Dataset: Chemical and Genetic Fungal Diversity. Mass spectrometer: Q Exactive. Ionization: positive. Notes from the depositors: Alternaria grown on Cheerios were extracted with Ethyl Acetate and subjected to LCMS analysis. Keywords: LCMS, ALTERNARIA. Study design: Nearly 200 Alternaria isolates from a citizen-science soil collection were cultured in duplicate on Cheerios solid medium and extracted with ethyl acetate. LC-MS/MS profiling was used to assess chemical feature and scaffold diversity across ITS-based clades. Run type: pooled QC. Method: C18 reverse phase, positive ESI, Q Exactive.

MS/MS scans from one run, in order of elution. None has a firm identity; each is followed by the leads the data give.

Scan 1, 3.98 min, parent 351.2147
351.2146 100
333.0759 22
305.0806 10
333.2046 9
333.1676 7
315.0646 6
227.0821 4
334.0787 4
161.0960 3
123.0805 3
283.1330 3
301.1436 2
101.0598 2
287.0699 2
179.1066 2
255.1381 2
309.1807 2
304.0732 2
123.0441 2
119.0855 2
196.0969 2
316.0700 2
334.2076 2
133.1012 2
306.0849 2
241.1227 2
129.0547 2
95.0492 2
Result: Likely formula C18H32O5 ([M+Na]+, ion C18H32NaO5+).

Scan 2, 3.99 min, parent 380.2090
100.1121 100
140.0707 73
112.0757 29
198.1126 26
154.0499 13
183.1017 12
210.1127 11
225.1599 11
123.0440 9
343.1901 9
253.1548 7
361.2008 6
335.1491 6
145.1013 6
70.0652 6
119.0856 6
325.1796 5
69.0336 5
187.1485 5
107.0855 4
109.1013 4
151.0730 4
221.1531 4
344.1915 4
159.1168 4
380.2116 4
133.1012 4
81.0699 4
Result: Small ions: 154.0499 C7H8NO3+, 145.1013 C11H13+, 140.0707 C7H10NO2+, 123.0440 C7H7O2+, 119.0856 C9H11+, 112.0757 C6H10NO+, 100.1121 C6H14N+, 70.0652 C4H8N+, 69.0336 C4H5O+.

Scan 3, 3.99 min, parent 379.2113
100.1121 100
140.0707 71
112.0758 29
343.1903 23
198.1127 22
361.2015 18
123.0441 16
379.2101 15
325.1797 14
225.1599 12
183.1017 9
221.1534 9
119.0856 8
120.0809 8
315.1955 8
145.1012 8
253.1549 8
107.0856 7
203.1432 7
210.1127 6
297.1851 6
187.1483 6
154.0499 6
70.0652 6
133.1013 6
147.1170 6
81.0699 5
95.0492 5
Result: Tentative composition C21H31O6+. Some main peaks are unassigned, so the spectrum may be mixed.

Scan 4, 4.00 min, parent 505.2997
402.2361 100 C20H33N3NaO4+
293.1472 90 C13H22N2NaO4+
505.3002 49 C24H42N4NaO6+ (precursor)
420.2467 29 C20H35N3NaO5+
304.1631 21 C14H23N3NaO3+
358.2463 18 C19H33N3NaO2+
180.0631 15 C7H11NNaO3+
403.2392 13
100.1121 10 C6H14N+
179.0792 7 C7H12N2NaO2+
294.1505 6
140.0706 6 C7H10NO2+
421.2501 4
162.0526 3
247.1418 3
224.1645 2
359.2499 2
Result: Likely formula C24H42N4O6 ([M+Na]+, ion C24H42N4NaO6+). Confidence 0.84.
Chance of each structure for C24H42N4O6 [M+Na]+: 13% CCC(C)C(NC(=O)C1CCCN1C(C)=O)C(=O)N(C)C(C(=O)N(C)C(C)C(=O)O)C(C)CC (in silico); 87% none of these

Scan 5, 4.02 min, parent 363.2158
345.2068 100 C21H29O4+
168.1019 92
187.1482 92 C14H19+
163.0728 86
150.0914 81
145.1013 73 C11H13+
207.0992 72
197.0809 69 C10H13O4+
201.1639 69 C15H21+
147.1169 64 C11H15+
327.1955 64 C21H27O3+
177.0886 60
159.1169 50 C12H15+
119.0856 44 C9H11+
123.0441 41 C7H7O2+
363.2188 40 C21H31O5+ (precursor)
87.0441 40 C4H7O2+
107.0856 38 C8H11+
109.1013 38 C8H13+
121.1013 36 C9H13+
141.0547 36 C7H9O3+
205.1588 34 C14H21O+
133.1012 33 C10H13+
95.0856 32 C7H11+
269.1346 29
81.0700 29 C6H9+
95.0492 28 C6H7O+
309.1845 27 C21H25O2+
Result: Likely formula C21H30O5 ([M+H]+, ion C21H31O5+). Confidence 0.80.

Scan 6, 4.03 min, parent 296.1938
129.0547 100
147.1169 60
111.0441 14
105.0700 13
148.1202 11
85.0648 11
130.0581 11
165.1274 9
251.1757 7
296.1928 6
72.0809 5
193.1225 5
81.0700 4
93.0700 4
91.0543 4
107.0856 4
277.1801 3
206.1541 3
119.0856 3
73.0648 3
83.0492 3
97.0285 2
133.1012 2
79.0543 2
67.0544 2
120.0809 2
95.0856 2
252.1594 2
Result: Likely formula C17H26O4 ([M+H]+, ion C17H27O4+). What was isolated is the M+1 isotope of that ion. Confidence 0.75.

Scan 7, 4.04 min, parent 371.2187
371.2188 100 C18H31N2O6+ (precursor)
97.1012 69 C7H13+
300.1806 66 C15H26NO5+
266.1752 63 C15H24NO3+
90.0550 38 C3H8NO2+
123.0805 35 C8H11O+
161.0922 35 C6H13N2O3+
125.0961 33 C8H13O+
167.1431 32 C11H19O+
165.1275 31 C11H17O+
282.1702 27 C15H24NO4+
153.0548 22 C8H9O3+
142.0864 22 C7H12NO2+
186.0762 21 C8H12NO4+
223.1328 19 C13H19O3+
95.0856 17 C7H11+
115.0867 16 C5H11N2O+
159.0764 15 C6H11N2O3+
129.0547 14 C6H9O3+
205.1224 14 C13H17O2+
147.0652 14 C6H11O4+
179.1065 13 C11H15O2+
140.0706 13 C7H10NO2+
55.0546 12 C4H7+
319.1539 12
238.1804 10 C14H24NO2+
158.0813 10 C7H12NO3+
143.0813 10 C6H11N2O2+
Result: Tentative composition C18H31N2O6+. Another ion of the same compound would help confirm this. Confidence 0.62.

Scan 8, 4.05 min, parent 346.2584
60.0447 100 C2H6NO+
346.2589 26 C18H36NO5+ (precursor)
173.1174 22 C9H17O3+
232.1546 12 C11H22NO4+
109.1012 9 C8H13+
329.2105 8
155.1066 7 C9H15O2+
139.1118 7 C9H15O+
123.0441 6 C7H7O2+
142.1227 5 C8H16NO+
99.0805 5 C6H11O+
216.1020 5
147.1170 5 C11H15+
119.0856 5 C9H11+
141.0547 4 C7H9O3+
95.0492 4 C6H7O+
177.0888 4
196.1335 4
189.1640 4 C14H21+
163.0730 4
81.0699 4
221.1169 4
145.1011 4
187.1481 3
178.0925 3
233.1287 3
107.0856 3
95.0856 3
Result: Tentative composition C18H36NO5+. Confidence 0.56.
